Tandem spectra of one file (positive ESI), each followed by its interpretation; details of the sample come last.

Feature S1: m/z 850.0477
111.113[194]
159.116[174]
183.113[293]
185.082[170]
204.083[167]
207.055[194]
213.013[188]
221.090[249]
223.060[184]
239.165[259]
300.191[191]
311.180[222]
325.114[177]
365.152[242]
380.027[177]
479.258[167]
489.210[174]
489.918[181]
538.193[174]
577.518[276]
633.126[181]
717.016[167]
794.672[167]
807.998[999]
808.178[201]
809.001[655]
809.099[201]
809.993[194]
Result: Neutral losses: C3H6 to 807.998. Small ions: 159.116 C12H15+. Formula: undetermined. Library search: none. Retention time: 5.9 min.

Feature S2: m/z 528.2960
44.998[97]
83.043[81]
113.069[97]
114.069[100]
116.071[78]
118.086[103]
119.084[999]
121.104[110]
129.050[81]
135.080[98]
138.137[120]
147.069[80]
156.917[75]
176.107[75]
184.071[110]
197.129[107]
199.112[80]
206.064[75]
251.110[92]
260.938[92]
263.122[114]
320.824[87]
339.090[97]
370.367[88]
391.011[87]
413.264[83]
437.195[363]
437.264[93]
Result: Small ions: 118.086 C5H12NO2+, 116.071 C5H10NO2+. Formula: undetermined. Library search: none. Retention time: 6.2 min.

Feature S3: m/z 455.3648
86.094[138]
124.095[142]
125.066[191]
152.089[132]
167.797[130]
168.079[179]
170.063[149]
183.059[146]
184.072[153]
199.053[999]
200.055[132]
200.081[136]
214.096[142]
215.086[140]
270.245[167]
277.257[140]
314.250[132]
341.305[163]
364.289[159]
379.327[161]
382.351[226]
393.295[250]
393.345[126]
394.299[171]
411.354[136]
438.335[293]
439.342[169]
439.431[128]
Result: Neutral losses: NH3 to 438.335. Ranked ion formulas (unconfirmed): C26H51N2O2S+ (69% of fragment height). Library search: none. Retention time: 8.2 min.

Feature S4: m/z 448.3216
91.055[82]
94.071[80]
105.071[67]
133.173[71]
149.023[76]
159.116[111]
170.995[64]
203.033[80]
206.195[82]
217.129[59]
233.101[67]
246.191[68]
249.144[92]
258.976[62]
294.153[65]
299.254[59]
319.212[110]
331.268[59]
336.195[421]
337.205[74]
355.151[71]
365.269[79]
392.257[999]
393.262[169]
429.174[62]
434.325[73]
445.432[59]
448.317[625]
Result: Neutral losses: C4H8 to 392.257. Small ions: 159.116 C12H15+, 105.071 C8H9+. Formula: undetermined. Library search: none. Retention time: 8.8 min.

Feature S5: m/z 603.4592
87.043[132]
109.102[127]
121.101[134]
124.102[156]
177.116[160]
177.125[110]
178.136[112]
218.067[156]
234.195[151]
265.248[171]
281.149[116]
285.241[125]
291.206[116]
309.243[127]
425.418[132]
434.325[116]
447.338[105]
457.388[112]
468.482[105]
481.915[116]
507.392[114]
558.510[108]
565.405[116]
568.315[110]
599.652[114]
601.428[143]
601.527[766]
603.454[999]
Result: Small ions: 121.101 C9H13+, 87.043 C4H7O2+. Formula: undetermined. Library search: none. Retention time: 10.9 min.

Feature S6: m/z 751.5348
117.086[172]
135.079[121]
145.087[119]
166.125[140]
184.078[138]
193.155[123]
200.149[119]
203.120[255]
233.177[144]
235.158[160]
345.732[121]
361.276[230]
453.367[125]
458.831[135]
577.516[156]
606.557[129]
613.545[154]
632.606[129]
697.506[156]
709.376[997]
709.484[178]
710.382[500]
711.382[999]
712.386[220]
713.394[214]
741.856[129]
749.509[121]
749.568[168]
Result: Neutral losses: C3H6 to 709.484, 3 H2O to 697.506. Formula: undetermined. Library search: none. Retention time: 11.0 min.

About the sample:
Species named by the depositors: Homo sapiens
MS platform: maXis
Preparation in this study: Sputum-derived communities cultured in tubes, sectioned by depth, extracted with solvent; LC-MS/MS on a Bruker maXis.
Material: sputum culture section
Treatment: untreated
Study: 3D WinCF Tubes
